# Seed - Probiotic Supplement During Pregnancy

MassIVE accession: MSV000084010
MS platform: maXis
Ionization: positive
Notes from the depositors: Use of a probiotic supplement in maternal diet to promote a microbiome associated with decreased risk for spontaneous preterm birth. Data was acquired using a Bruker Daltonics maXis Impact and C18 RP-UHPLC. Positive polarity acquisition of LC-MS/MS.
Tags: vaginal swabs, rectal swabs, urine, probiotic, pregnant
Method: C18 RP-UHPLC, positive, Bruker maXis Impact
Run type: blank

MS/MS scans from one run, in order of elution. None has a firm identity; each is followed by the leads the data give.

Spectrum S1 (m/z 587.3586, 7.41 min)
[263.1612, 37]|[219.1315, 56]|[218.1261, 129]|[217.1208, 999] <C14H17O2+>|[207.1012, 55] <C12H15O3+>|[178.1313, 52]|[177.1255, 251]|[161.0585, 318] <C10H9O2+>|[121.0619, 52]|[87.0421, 52]
Identity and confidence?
[M+H]+ of C34H50O8, probably Cc1cc(CCC(=O)OCCOCCOCCOC(=O)CCc2cc(C)c(O)c(C(C)(C)C)c2)cc(C(C)(C)C)c1O. This scan alone may not settle the call.
Structure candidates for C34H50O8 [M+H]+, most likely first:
Cc1cc(CCC(=O)OCCOCCOCCOC(=O)CCc2cc(C)c(O)c(C(C)(C)C)c2)cc(C(C)(C)C)c1O (86%)
something else (14%)

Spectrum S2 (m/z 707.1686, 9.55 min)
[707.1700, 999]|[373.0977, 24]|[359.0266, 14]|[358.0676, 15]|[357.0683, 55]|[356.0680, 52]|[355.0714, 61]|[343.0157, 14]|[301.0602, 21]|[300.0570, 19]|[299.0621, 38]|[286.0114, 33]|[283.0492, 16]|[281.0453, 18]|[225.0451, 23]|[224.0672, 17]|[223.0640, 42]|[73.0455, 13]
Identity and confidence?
Likely siloxane background ion. This scan alone may not settle the call.

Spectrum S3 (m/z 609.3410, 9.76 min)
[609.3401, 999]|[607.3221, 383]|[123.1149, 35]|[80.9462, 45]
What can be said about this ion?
Tentative composition C34H50NaO8+.

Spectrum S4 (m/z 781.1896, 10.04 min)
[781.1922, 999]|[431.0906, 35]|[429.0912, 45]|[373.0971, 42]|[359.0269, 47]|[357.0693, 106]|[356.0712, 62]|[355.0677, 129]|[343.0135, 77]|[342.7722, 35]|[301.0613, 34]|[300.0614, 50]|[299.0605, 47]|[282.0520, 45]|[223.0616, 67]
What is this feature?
Likely siloxane background ion. This scan alone may not settle the call.

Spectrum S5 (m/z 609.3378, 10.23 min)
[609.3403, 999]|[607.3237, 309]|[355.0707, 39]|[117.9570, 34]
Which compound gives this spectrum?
Tentative composition C34H50NaO8+. This scan alone may not settle the call.

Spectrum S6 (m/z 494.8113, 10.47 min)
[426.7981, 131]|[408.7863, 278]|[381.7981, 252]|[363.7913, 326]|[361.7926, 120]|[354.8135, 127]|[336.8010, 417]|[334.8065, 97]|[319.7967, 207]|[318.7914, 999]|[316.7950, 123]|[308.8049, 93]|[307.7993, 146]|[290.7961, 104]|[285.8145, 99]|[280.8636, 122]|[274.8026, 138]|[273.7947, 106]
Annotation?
Likely inorganic or metal-containing ion.

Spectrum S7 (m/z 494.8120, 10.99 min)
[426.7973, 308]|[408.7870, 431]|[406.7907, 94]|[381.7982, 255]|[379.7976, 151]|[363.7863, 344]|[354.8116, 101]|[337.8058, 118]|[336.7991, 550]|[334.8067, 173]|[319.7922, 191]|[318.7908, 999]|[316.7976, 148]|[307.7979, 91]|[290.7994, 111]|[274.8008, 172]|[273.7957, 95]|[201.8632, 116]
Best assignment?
Likely inorganic or metal-containing ion.

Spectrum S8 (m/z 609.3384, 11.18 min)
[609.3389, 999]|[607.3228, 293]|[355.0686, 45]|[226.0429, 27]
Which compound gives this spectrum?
Tentative composition C34H50NaO8+. This scan alone may not settle the call.
